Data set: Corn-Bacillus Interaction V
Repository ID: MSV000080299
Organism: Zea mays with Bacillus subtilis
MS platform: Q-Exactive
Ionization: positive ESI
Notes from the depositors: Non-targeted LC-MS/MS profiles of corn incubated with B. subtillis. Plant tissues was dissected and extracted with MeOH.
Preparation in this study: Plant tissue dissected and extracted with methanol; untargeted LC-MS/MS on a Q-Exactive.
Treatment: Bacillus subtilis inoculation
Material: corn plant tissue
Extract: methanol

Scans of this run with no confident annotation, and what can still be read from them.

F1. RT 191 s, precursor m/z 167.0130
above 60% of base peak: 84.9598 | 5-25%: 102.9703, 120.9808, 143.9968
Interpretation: Reads as inorganic or metal-containing ion.

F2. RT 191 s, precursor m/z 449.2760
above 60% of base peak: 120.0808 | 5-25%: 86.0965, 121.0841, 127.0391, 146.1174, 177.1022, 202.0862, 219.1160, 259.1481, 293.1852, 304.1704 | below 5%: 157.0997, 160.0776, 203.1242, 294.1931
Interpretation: Best ion formula, uncertain: C23H37N4O5+.
Peak formulas, by exact mass: m/z 86.0965 C5H12N+ | m/z 120.0808 C8H10N+ | m/z 127.0391 C6H7O3+ | m/z 146.1174 C7H16NO2+ | m/z 177.1022 C10H13N2O+ | m/z 202.0862 C12H12NO2+ | m/z 219.1160 C17H15+ | m/z 259.1481 C20H19+ | m/z 293.1852 C16H25N2O3+ | m/z 304.1704 C21H22NO+

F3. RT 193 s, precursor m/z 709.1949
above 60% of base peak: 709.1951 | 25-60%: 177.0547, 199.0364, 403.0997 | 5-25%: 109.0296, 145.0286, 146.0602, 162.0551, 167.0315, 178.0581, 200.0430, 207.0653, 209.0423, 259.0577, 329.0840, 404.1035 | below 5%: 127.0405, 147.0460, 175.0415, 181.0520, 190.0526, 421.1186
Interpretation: [M+Na]+ of C30H38O18; a weak lead is COc1cc(C=CC(=O)OC2C(O)C(CO)OC2(COC(C)=O)OC2OC(COC(C)=O)C(O)C(OC(C)=O)C2OC(C)=O)ccc1O or something close to it. Class: Carboxylic acids and derivatives.
Peak formulas, by exact mass: m/z 145.0286 C9H5O2+ | m/z 167.0315 C6H8NaO4+ | m/z 177.0547 C10H9O3+ | m/z 199.0364 C10H8NaO3+ | m/z 200.0430 C10H9NaO3+• | m/z 207.0653 C11H11O4+ | m/z 209.0423 C8H10NaO5+ | m/z 259.0577 C12H12NaO5+ | m/z 329.0840 C12H18NaO9+ | m/z 421.1186 C13H25O15+ | m/z 709.1951 C30H38NaO18+ (precursor)

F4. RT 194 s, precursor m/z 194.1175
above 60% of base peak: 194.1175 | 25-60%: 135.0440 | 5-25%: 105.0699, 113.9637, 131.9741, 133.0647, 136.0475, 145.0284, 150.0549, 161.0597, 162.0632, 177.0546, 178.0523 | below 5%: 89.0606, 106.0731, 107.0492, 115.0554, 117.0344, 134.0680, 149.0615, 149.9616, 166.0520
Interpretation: Best ion formula, uncertain: C11H16NO2+.

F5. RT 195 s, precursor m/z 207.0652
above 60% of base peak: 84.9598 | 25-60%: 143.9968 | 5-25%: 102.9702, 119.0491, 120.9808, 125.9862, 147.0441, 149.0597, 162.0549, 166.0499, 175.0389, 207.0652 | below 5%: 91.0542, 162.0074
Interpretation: Probably not a sample metabolite as such: calcium adduct ion, CaC5H15N2O4+.

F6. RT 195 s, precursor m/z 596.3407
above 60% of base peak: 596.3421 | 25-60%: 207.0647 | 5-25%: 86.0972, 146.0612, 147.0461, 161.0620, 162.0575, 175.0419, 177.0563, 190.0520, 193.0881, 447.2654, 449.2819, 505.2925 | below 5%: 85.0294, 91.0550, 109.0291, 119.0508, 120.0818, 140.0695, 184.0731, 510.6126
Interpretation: Fragments with one fitting formula: 120.0818 C8H10N+, 109.0291 C6H5O2+, 91.0550 C7H7+, 86.0972 C5H12N+, 85.0294 C4H5O2+.

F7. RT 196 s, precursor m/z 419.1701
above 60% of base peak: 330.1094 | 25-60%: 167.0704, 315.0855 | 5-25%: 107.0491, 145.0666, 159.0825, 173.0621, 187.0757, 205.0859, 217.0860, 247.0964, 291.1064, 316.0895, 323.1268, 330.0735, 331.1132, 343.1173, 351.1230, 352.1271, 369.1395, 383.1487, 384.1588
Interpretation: [M+H]+ of C22H26O8; probably syringaresinol, COc1cc(C2OCC3C(c4cc(OC)c(O)c(OC)c4)OCC23)cc(OC)c1O or a near isomer.
Structure candidates for C22H26O8 [M+H]+, most likely first: syringaresinol, COc1cc(C2OCC3C(c4cc(OC)c(O)c(OC)c4)OCC23)cc(OC)c1O 0.41 | none of these 0.59
Peak formulas, by exact mass: m/z 107.0491 C7H7O+ | m/z 167.0704 C9H11O3+ | m/z 187.0757 C12H11O2+ | m/z 205.0859 C12H13O3+ | m/z 217.0860 C13H13O3+ | m/z 247.0964 C14H15O4+ | m/z 291.1064 C12H19O8+ | m/z 315.0855 C17H15O6+ | m/z 323.1268 C20H19O4+ loss of C2H8O4 | m/z 330.1094 C18H18O6+• | m/z 343.1173 C19H19O6+ loss of C3H8O2 | m/z 351.1230 C21H19O5+ loss of CH8O3 | m/z 383.1487 C22H23O6+ loss of 2 H2O

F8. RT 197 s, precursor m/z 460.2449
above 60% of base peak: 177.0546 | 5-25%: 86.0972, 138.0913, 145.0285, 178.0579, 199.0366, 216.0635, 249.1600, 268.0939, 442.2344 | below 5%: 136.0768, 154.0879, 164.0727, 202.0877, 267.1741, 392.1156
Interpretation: Neutral losses: H2O to 442.2344. Fragments with one fitting formula: 86.0972 C5H12N+. Tentative formulas, best first: C24H34N3O6+, score 0.46.

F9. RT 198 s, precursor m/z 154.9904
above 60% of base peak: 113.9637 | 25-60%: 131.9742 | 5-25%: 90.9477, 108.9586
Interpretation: Reads as inorganic or metal-containing ion.

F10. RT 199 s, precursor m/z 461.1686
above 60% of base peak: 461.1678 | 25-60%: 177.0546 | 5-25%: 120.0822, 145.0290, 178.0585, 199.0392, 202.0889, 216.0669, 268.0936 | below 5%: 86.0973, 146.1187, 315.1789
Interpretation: Likely formula C24H26N2O6 ([M+Na]+, ion C24H26N2NaO6+). Class: Cinnamic acids and derivatives.
Structure candidates for C24H26N2O6 [M+Na]+, most likely first: COc1cc(C=CC(=O)NCC=CCNC(=O)C=Cc2ccc(O)c(OC)c2)ccc1O (in silico) 0.10 | COc1cc(C=CC(=O)NC2CCC2NC(=O)C=Cc2ccc(O)c(OC)c2)ccc1O (in silico) 0.05 | COc1ccc(C=CC(=O)NC2CC(NC(=O)C=Cc3ccc(OC)c(O)c3)C2)cc1O 0.04 | COc1cc(C=CC(=O)N2CCN(C(=O)C=Cc3ccc(O)c(OC)c3)CC2)ccc1O 0.03 | none of these 0.78
Peak formulas, by exact mass: m/z 86.0973 C5H12N+ | m/z 145.0290 C9H5O2+ | m/z 177.0546 C10H9O3+ | m/z 199.0392 C12H7O3+ | m/z 216.0669 C12H10NO3+ | m/z 268.0936 C14H15NNaO3+ | m/z 461.1678 C24H26N2NaO6+ (precursor)

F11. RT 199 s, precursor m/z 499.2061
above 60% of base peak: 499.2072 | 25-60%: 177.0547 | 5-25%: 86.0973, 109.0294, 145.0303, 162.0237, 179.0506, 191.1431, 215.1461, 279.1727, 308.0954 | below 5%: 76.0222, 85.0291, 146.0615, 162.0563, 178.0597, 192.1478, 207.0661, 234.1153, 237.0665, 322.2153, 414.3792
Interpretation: Best ion formula, uncertain: C24H32N2NaO8+. This ion alone may not settle the call.
Peak formulas, by exact mass: m/z 85.0291 C4H5O2+ | m/z 86.0973 C5H12N+ | m/z 109.0294 C6H5O2+ | m/z 177.0547 C10H9O3+ | m/z 191.1431 C13H19O+ | m/z 207.0661 C11H11O4+ | m/z 499.2072 C24H32N2NaO8+ (precursor)

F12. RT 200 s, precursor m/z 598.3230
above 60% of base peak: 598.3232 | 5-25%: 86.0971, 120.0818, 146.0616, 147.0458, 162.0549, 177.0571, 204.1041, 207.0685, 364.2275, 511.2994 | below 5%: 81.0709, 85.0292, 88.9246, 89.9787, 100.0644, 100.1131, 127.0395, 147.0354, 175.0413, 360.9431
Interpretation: Fragments with one fitting formula: 127.0395 C6H7O3+, 120.0818 C8H10N+, 100.1131 C6H14N+, 86.0971 C5H12N+, 85.0292 C4H5O2+, 81.0709 C6H9+. Possible markers: 120.0818 (phenylalanine immonium), 86.0971 (leucine or isoleucine immonium).

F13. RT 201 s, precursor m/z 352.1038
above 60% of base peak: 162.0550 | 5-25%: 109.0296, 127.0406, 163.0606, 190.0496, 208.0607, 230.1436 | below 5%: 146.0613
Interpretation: Neutral losses: C6H10O5 to 190.0496. Fragments with one fitting formula: 109.0296 C6H5O2+.

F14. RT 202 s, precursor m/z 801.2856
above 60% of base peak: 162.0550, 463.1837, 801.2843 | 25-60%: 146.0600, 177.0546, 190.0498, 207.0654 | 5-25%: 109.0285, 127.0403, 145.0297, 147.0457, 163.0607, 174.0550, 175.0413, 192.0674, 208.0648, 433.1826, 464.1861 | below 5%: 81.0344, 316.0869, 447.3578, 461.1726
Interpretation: Likely formula C40H46N2O14 ([M+Na]+, ion C40H46N2NaO14+). This ion alone may not settle the call.
Peak formulas, by exact mass: m/z 81.0344 C5H5O+ | m/z 109.0285 C6H5O2+ | m/z 127.0403 C7H6NNa+• | m/z 146.0600 C9H8NO+ | m/z 162.0550 C9H8NO2+ | m/z 174.0550 C10H8NO2+ | m/z 177.0546 C10H9O3+ | m/z 190.0498 C10H8NO3+ | m/z 207.0654 C11H11O4+ | m/z 316.0869 C9H18NO11+ | m/z 801.2843 C40H46N2NaO14+ (precursor)

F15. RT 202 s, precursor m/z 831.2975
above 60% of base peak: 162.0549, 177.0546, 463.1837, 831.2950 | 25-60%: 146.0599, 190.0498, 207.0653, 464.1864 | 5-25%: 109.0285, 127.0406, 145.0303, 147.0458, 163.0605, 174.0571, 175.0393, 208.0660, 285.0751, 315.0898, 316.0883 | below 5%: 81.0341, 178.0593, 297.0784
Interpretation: Best ion formula, uncertain: C41H48N2NaO15+. This ion alone may not settle the call.
Peak formulas, by exact mass: m/z 81.0341 C5H5O+ | m/z 109.0285 C6H5O2+ | m/z 146.0599 C9H8NO+ | m/z 162.0549 C9H8NO2+ | m/z 175.0393 C10H7O3+ | m/z 177.0546 C10H9O3+ | m/z 190.0498 C10H8NO3+ | m/z 207.0653 C11H11O4+ | m/z 316.0883 C9H18NO11+ | m/z 831.2950 C41H48N2NaO15+ (precursor)

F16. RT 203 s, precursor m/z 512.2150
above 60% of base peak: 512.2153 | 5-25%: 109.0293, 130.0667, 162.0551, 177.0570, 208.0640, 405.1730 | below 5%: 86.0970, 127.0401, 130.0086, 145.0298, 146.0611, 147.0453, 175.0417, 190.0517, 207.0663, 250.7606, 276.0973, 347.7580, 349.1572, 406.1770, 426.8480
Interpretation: Fragments with one fitting formula: 109.0293 C6H5O2+, 86.0970 C5H12N+.

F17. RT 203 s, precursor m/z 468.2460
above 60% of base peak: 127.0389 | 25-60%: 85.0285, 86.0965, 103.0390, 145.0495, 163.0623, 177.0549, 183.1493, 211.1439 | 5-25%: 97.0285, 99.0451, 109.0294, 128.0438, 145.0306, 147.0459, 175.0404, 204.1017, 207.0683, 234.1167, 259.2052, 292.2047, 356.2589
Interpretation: Fragments with one fitting formula: 109.0294 C6H5O2+, 103.0390 C4H7O3+, 99.0451 C5H7O2+, 86.0965 C5H12N+, 85.0285 C4H5O2+. Possible markers: 86.0965 (leucine or isoleucine immonium).

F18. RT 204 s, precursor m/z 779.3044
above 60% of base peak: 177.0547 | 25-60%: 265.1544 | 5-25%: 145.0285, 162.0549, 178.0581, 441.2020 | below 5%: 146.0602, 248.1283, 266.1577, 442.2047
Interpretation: Likely formula C40H46N2O14 ([M+H]+, ion C40H47N2O14+). Class: Cinnamic acids and derivatives.
Peak formulas, by exact mass: m/z 145.0285 C9H5O2+ | m/z 146.0602 C9H8NO+ | m/z 162.0549 C9H8NO2+ | m/z 177.0547 C10H9O3+ | m/z 265.1544 C14H21N2O3+ | m/z 441.2020 C24H29N2O6+

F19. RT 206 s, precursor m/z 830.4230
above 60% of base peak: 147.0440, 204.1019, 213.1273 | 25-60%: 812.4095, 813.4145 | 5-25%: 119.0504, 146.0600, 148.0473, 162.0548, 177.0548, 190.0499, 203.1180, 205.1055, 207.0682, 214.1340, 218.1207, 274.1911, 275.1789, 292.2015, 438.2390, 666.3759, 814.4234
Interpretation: Neutral losses: H2O to 812.4095.

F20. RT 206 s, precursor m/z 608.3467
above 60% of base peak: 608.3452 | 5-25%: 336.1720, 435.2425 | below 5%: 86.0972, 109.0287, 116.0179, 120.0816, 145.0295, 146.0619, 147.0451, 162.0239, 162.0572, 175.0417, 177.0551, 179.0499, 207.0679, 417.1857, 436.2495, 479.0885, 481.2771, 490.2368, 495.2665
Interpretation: Best ion formula, uncertain: C28H51N5NaO6S+. This ion alone may not settle the call.
Peak formulas, by exact mass: m/z 86.0972 C5H12N+ | m/z 109.0287 C6H5O2+ | m/z 120.0816 C8H10N+ | m/z 147.0451 C9H7O2+ | m/z 177.0551 C10H9O3+ | m/z 490.2368 C23H37N3NaO5S+ | m/z 608.3452 C28H51N5NaO6S+ (precursor)

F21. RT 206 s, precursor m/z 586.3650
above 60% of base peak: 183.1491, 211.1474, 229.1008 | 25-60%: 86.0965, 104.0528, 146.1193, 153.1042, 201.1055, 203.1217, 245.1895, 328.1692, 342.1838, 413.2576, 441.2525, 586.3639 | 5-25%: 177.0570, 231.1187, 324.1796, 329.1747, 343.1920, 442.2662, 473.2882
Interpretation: Likely formula C28H51N5O6S ([M+H]+, ion C28H52N5O6S+). A better scan would help confirm this.
Peak formulas, by exact mass: m/z 86.0965 C5H12N+ | m/z 104.0528 C4H10NS+ | m/z 183.1491 C10H19N2O+ | m/z 201.1055 C9H17N2OS+ | m/z 203.1217 C9H19N2OS+ | m/z 211.1474 C16H19+ | m/z 231.1187 C15H19S+ | m/z 245.1895 C17H25O+ | m/z 324.1796 C17H26NO5+ | m/z 328.1692 C15H26N3O3S+ | m/z 342.1838 C16H28N3O3S+ | m/z 413.2576 C20H37N4O3S+ | m/z 441.2525 C21H37N4O4S+ | m/z 586.3639 C28H52N5O6S+ (precursor)

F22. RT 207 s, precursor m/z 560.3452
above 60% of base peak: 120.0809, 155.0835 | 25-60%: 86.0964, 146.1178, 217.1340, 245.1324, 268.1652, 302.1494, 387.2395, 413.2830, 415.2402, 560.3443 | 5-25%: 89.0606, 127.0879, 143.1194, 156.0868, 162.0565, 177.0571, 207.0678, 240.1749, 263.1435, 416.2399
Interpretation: Likely formula C29H45N5O6 ([M+H]+, ion C29H46N5O6+).
Peak formulas, by exact mass: m/z 86.0964 C5H12N+ | m/z 120.0809 C8H10N+ | m/z 146.1178 C7H16NO2+ | m/z 177.0571 C13H7N+• | m/z 217.1340 C13H17N2O+ | m/z 240.1749 C17H22N+ | m/z 245.1324 C19H17+ | m/z 263.1435 C19H19O+ | m/z 268.1652 C13H22N3O3+ | m/z 302.1494 C16H20N3O3+ | m/z 387.2395 C21H31N4O3+ | m/z 413.2830 C28H35N3+• | m/z 415.2402 C27H31N2O2+ | m/z 560.3443 C29H46N5O6+ (precursor)
